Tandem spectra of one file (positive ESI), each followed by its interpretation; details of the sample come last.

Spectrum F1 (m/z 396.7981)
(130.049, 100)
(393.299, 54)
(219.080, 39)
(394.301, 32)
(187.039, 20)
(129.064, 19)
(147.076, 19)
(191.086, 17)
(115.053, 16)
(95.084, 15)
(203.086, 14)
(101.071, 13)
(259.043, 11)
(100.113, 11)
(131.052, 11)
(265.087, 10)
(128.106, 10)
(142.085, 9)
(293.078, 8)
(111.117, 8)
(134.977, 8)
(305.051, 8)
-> By mass alone: 111.117 C8H15+, 101.071 C4H9N2O+, 100.113 C6H14N+. No confident formula. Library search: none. Elutes at 565 s.

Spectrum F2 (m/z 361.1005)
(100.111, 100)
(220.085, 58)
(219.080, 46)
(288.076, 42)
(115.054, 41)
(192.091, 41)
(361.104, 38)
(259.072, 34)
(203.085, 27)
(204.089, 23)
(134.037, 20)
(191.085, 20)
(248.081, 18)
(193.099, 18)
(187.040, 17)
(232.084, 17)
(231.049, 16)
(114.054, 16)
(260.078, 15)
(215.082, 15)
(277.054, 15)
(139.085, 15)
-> C20H18NaO5+; most likely C20H18O5 as [M+Na]+. No structure assigned. This ion alone may not settle the call. Elutes at 568 s.
Peak formulas, by exact mass: m/z 115.054 C9H7+; m/z 187.040 C11H7O3+; m/z 191.085 C15H11+; m/z 203.085 C16H11+; m/z 219.080 C16H11O+; m/z 361.104 precursor

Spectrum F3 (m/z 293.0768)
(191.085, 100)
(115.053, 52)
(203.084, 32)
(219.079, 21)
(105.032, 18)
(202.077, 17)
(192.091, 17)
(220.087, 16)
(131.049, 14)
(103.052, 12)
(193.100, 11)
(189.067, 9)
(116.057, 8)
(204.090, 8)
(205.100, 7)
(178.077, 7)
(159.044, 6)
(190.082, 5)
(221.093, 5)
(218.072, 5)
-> C18H13O4+; most likely C18H12O4 as [M+H]+. No structure assigned. This scan alone may not settle the call. Elutes at 569 s.
Chance of each structure for C18H12O4 [M+H]+: O=C1OC(=O)C2C1C1OC2(c2ccccc2)c2ccccc21, p=12%; Ralfuranone I, O=C(O)C1=C(c2ccccc2)C(=Cc2ccccc2)C(=O)O1, p=10%; 3,6-diphenylcyclohexane-1,2,4,5-tetrone, O=C1C(=O)C(c2ccccc2)C(=O)C(=O)C1c1ccccc1, p=3%; other, p=75%
Peak formulas, by exact mass: m/z 103.052 C8H7+; m/z 105.032 C7H5O+; m/z 115.053 C9H7+; m/z 131.049 C9H7O+; m/z 159.044 C10H7O2+; m/z 189.067 C15H9+; m/z 191.085 C15H11+; m/z 193.100 C15H13+ (C3O4 lost); m/z 203.084 C16H11+ (C2H2O4 lost); m/z 205.100 C16H13+ (C2O4 lost); m/z 219.079 C16H11O+ (C2H2O3 lost)

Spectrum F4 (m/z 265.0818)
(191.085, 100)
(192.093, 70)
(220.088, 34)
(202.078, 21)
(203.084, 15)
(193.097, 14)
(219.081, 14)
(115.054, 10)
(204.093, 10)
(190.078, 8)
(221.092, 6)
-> C17H13O3+; most likely C17H12O3 as [M+H]+. No structure assigned. Elutes at 570 s.
Chance of each structure: Ralfuranone J, O=C1OC(O)C(c2ccccc2)=C1C(O)c1ccccc1 as [M+H-H2O]+, p=5%; O=C1OC(=O)C(c2ccccc2)=C1Cc1ccccc1 as [M+H]+, p=4%; 4,5-diphenylfuran-3-carboxylic acid, O=C(O)c1coc(-c2ccccc2)c1-c1ccccc1 as [M+H]+, p=3%; other, p=88%
Peak formulas, by exact mass: m/z 115.054 C9H7+; m/z 191.085 C15H11+ (C2H2O3 lost); m/z 203.084 C16H11+ (CH2O3 lost); m/z 219.081 C16H11O+ (CH2O2 lost)

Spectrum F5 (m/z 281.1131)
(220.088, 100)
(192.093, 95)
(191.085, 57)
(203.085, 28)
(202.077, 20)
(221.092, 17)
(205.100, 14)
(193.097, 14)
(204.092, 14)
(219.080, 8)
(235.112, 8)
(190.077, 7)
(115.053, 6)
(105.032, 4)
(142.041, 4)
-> Candidate ion formulas, none certain: C18H17O3+ (score 0.26, explains 87%). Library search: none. Elutes at 573 s.

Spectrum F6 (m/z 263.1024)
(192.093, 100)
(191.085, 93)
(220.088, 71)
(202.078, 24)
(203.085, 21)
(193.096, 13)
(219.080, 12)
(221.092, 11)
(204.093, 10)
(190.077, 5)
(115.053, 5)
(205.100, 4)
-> Candidate ion formulas, none certain: C18H15O2+ (score 0.21, explains 88%). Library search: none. Elutes at 575 s.

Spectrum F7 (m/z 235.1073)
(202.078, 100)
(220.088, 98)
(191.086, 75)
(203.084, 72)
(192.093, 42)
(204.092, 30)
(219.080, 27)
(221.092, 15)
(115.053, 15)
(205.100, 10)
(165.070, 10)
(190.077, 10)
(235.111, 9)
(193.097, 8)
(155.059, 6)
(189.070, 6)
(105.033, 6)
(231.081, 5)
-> Candidate ion formulas, none certain: C9H19N2O3S+ (score 0.09, explains 90%). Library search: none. Elutes at 575 s.

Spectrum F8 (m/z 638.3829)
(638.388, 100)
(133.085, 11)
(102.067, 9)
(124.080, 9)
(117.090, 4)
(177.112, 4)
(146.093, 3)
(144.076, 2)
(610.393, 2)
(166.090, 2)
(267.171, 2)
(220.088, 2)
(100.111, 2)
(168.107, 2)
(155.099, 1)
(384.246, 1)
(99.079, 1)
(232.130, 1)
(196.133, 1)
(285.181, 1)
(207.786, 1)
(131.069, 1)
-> C33H53N5NaO6+; most likely C33H53N5O6 as [M+Na]+. No structure assigned. Likely class: Carboxylic acids and derivatives. This ion alone may not settle the call. Elutes at 579 s.
Peak formulas, by exact mass: m/z 99.079 C6H11O+; m/z 100.111 C6H14N+; m/z 102.067 C3H8N3O+; m/z 117.090 C6H13O2+; m/z 131.069 C6H11O3+; m/z 144.076 C5H10N3O2+; m/z 196.133 C11H18NO2+; m/z 220.088 C5H15N3NaO5+; m/z 610.393 C32H53N5NaO5+ (CO lost); m/z 638.388 precursor

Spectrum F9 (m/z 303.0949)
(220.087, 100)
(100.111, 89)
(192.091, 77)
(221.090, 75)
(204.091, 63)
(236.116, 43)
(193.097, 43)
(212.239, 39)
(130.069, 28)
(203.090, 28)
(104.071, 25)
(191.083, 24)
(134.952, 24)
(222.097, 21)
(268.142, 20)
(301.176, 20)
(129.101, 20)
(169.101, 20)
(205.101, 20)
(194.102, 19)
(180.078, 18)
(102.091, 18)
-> By mass alone: 104.071 C4H10NO2+, 100.111 C6H14N+. No confident formula. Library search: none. Elutes at 579 s.

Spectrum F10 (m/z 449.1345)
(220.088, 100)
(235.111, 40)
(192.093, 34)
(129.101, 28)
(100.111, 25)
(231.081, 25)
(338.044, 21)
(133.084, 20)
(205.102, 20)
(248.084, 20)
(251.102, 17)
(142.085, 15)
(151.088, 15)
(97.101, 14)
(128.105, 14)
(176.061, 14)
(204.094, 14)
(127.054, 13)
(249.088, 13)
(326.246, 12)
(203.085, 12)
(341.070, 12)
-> Reads as metal adduct ion. This scan alone may not settle the call. Elutes at 582 s.

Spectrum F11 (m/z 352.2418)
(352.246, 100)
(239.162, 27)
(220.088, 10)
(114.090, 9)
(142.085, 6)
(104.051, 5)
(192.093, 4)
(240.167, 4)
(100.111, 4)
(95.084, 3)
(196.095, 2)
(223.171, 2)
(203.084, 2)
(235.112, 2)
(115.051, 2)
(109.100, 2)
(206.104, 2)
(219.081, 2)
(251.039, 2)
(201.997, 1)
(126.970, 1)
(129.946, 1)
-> C18H35NNaO4+; most likely C18H35NO4 as [M+Na]+. No structure assigned. This ion alone may not settle the call. Elutes at 584 s.
Peak formulas, by exact mass: m/z 100.111 C6H14N+; m/z 109.100 C8H13+; m/z 114.090 C6H12NO+; m/z 196.095 C8H15NNaO3+; m/z 352.246 precursor

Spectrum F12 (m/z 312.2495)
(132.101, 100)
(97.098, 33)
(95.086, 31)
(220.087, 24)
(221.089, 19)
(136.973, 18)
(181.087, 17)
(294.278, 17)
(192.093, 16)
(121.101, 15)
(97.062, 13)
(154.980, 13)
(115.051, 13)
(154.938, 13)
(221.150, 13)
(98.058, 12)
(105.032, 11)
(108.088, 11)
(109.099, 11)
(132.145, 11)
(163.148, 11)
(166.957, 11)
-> Ion formula probably C18H34NO3+. Some main peaks are unassigned, so the spectrum may be mixed. Elutes at 585 s.

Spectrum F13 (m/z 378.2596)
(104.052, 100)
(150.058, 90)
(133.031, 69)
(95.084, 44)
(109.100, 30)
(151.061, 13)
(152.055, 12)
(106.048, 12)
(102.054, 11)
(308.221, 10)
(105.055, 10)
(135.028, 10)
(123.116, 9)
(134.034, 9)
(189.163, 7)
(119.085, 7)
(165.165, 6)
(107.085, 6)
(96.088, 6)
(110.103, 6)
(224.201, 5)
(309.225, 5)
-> Ion formula probably C22H36NO4+. This scan alone may not settle the call. Some main peaks are unassigned, so the spectrum may be mixed. Elutes at 587 s.

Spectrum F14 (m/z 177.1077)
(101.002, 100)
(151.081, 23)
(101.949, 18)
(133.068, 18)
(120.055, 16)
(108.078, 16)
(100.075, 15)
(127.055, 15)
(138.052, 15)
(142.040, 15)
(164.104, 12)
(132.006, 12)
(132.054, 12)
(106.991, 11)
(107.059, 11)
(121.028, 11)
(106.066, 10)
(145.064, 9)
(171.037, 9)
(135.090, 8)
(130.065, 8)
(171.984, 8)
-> No confident formula. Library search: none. Elutes at 587 s.

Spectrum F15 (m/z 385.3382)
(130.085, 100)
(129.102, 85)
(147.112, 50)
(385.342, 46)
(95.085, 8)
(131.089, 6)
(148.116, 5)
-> Tentatively Lys-C16:0, CCCCCCCCCCCCCCCC(=O)NC(CCCCN)C(=O)O or a related isomer (C22H44N2O3, [M+H]+). Likely class: Carboxylic acids and derivatives. Elutes at 589 s.
Chance of each structure for C22H44N2O3 [M+H]+: Lys-C16:0, CCCCCCCCCCCCCCCC(=O)NC(CCCCN)C(=O)O, p=58%; 2-amino-6-(hexadecanoylamino)hexanoic acid, CCCCCCCCCCCCCCCC(=O)NCCCCC(N)C(=O)O, p=6%; other, p=36%
Peak formulas, by exact mass: m/z 95.085 C7H11+; m/z 129.102 C6H13N2O+; m/z 130.085 C6H12NO2+; m/z 147.112 C6H15N2O2+; m/z 385.342 precursor

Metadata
Sample origin: Photorhabdus or Xenorhabdus
Acquired on: impact
Preparation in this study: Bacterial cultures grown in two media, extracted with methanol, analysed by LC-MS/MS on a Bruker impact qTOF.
Method: Bruker impact qTOF LC-MS/MS
Material: bacterial culture extract
Extract: methanol
Data set: PhotoXeno Thai screen
Keywords: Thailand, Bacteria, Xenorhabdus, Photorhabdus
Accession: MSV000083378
